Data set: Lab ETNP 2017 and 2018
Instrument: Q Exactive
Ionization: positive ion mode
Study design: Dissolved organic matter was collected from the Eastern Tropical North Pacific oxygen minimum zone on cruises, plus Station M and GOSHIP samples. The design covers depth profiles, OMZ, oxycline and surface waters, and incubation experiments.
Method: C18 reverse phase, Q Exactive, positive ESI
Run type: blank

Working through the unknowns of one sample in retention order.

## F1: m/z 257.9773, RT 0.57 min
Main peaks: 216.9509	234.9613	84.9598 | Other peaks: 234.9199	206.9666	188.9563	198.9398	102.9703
Reads as inorganic or metal-containing ion. Confidence 0.80.

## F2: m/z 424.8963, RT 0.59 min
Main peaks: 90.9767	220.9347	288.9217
Reads as inorganic or metal-containing ion. A better scan would help confirm this. Confidence 0.78.

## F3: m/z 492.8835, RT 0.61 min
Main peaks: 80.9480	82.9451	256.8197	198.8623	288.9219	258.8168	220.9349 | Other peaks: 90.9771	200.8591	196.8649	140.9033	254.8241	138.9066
Reads as inorganic or metal-containing ion. Confidence 0.80.

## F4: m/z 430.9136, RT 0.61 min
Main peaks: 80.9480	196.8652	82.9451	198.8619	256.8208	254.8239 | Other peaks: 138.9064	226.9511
Reads as inorganic or metal-containing ion. Confidence 0.80.

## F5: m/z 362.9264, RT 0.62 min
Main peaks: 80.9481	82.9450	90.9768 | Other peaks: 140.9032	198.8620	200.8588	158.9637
Reads as inorganic or metal-containing ion. Confidence 0.80.

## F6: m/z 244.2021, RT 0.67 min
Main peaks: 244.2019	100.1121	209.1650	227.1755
[M+H]+ of C12H25N3O2; best candidate, uncertain: N'-(6-aminohexyl)hexanediamide, NCCCCCCNC(=O)CCCCC(N)=O. Confidence 0.51.
Assigned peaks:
- 100.1121 = C6H14N+
- 209.1650 = C12H21N2O+ (H2O + NH3 lost)
- 227.1755 = C12H23N2O2+ (NH3 lost)
- 244.2019 = C12H26N3O2+ precursor
Possible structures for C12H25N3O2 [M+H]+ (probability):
- N'-(6-aminohexyl)hexanediamide, NCCCCCCNC(=O)CCCCC(N)=O: 0.51
- something else: 0.49

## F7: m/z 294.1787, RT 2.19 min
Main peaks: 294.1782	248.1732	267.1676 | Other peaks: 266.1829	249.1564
Best ion formula, uncertain: C13H25N3NaO3+. Confidence 0.57.
Assigned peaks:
- 248.1732 = C12H23N3NaO+ (CH2O2 lost)
- 249.1564 = C12H22N2NaO2+ (CH3NO lost)
- 266.1829 = C12H25N3NaO2+ (CO lost)
- 267.1676 = C12H24N2NaO3+ (HCN lost)
- 294.1782 = C13H25N3NaO3+ precursor

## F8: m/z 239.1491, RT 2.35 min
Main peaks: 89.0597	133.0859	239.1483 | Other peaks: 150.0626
[M+H]+ of C10H22O6, probably pentaethylene glycol, OCCOCCOCCOCCOCCO. Class: Organooxygen compounds. Confidence 0.90.
Assigned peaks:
- 89.0597 = C4H9O2+ (*CCOCCO)
- 133.0859 = C6H13O3+ (*CCOCCOCCO)
- 239.1483 = C10H23O6+ precursor
Possible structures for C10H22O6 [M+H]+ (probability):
- pentaethylene glycol, OCCOCCOCCOCCOCCO: 0.90
- something else: 0.10

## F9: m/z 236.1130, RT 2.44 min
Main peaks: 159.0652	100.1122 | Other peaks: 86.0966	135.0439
[M+NH4]+ of C9H14O6, probably triacetin, CC(=O)OCC(COC(C)=O)OC(C)=O. Confidence 0.88.
Assigned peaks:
- 135.0439 = C8H7O2+
- 159.0652 = C7H11O4+ (C2H7NO2 lost)
Possible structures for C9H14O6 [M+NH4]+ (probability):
- triacetin, CC(=O)OCC(COC(C)=O)OC(C)=O: 0.88
- something else: 0.12

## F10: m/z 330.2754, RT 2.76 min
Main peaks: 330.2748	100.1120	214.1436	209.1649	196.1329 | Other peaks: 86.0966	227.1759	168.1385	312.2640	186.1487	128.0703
C17H36N3O3+; most likely C17H35N3O3 as [M+H]+. No structure assigned. Confidence 0.87.
Assigned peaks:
- 86.0966 = C5H12N+
- 100.1120 = C6H14N+
- 128.0703 = C6H10NO2+
- 168.1385 = C10H18NO+
- 186.1487 = C10H20NO2+
- 214.1436 = C11H20NO3+
- 227.1759 = C12H23N2O2+
- 312.2640 = C17H34N3O2+ (H2O lost)
- 330.2748 = C17H36N3O3+ precursor

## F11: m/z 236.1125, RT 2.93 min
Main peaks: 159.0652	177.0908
[M+NH4]+ of C9H14O6, probably triacetin, CC(=O)OCC(COC(C)=O)OC(C)=O. Confidence 0.77.
Assigned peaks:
- 159.0652 = C7H11O4+ (C2H7NO2 lost)
Possible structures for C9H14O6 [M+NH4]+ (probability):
- triacetin, CC(=O)OCC(COC(C)=O)OC(C)=O: 0.77
- 1,1-diacetyloxypropan-2-yl acetate, CC(=O)OC(C)C(OC(C)=O)OC(C)=O: 0.06
- [2-acetyloxy-2-(2-oxopropoxy)ethyl] acetate, CC(=O)COC(COC(C)=O)OC(C)=O: 0.03
- something else: 0.14

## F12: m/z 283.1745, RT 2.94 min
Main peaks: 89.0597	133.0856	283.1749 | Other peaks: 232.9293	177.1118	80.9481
[M+H]+ of C12H26O7, probably Hexaethylene glycol, OCCOCCOCCOCCOCCOCCO. Class: Organooxygen compounds. Confidence 0.82.
Assigned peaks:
- 89.0597 = C4H9O2+ (*CCOCCO)
- 133.0856 = C6H13O3+ (*CCOCCOCCO)
- 177.1118 = C8H17O4+ (*CCOCCOCCOCCO)
- 283.1749 = C12H27O7+ precursor
Possible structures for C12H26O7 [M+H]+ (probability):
- Hexaethylene glycol, OCCOCCOCCOCCOCCOCCO: 0.82
- something else: 0.18

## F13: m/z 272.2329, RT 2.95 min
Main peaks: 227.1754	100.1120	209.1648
Tentative formulas, best first: C14H30N3O2+, score 0.80. If right, neutral C14H29N3O2, [M+H]+. If C14H30N3O2+: fragments: 227.1754 C12H23N2O2+, 209.1648 C12H21N2O+, 100.1120 C6H14N+. Neutral losses: C2H7N to 227.1754.

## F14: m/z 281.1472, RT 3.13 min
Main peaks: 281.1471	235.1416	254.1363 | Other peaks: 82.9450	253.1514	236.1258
Best ion formula, uncertain: C12H22N2NaO4+. Confidence 0.57.
Assigned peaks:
- 235.1416 = C11H20N2NaO2+ (CH2O2 lost)
- 236.1258 = C11H19NNaO3+ (CH3NO lost)
- 253.1514 = C11H22N2NaO3+ (CO lost)
- 254.1363 = C11H21NNaO4+ (HCN lost)
- 281.1471 = C12H22N2NaO4+ precursor

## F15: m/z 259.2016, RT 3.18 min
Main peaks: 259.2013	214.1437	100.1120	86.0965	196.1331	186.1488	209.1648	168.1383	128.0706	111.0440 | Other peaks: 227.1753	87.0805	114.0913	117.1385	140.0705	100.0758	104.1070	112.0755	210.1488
[M+H]+ of C13H26N2O3; a weak lead is 7-(6-aminohexylamino)-7-oxoheptanoic acid, NCCCCCCNC(=O)CCCCCC(=O)O or something close to it. Class: Fatty Acyls. Confidence 0.51.
Assigned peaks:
- 86.0965 = C5H12N+
- 87.0805 = C5H11O+
- 100.0758 = C5H10NO+
- 100.1120 = C6H14N+
- 104.1070 = C5H14NO+
- 111.0440 = C6H7O2+
- 112.0755 = C6H10NO+
- 114.0913 = C6H12NO+
- 117.1385 = C6H17N2+
- 128.0706 = C6H10NO2+
- 140.0705 = C7H10NO2+
- 168.1383 = C10H18NO+ (C3H9NO2 lost)
- 186.1488 = C10H20NO2+ (C3H7NO lost)
- 196.1331 = C11H18NO2+ (C2H9NO lost)
- 209.1648 = C12H21N2O+ (CH6O2 lost)
- 210.1488 = C12H20NO2+ (CH7NO lost)
- 214.1437 = C11H20NO3+ (C2H7N lost)
- 227.1753 = C12H23N2O2+ (CH4O lost)
- 259.2013 = C13H27N2O3+ precursor
Possible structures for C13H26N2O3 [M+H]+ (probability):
- 7-(6-aminohexylamino)-7-oxoheptanoic acid, NCCCCCCNC(=O)CCCCCC(=O)O: 0.22
- something else: 0.78

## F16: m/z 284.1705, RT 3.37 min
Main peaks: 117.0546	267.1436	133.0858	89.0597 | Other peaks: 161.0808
[M+NH4]+ of C11H22O7; best candidate, uncertain: COC(=O)COCCOCCOCCOCCO. Class: Carboxylic acids and derivatives. Confidence 0.69.
Assigned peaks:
- 89.0597 = C4H9O2+
- 117.0546 = C5H9O3+
- 133.0858 = C6H13O3+
- 267.1436 = C11H23O7+ (NH3 lost)
Possible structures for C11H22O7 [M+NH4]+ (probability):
- COC(=O)COCCOCCOCCOCCO: 0.69
- something else: 0.31
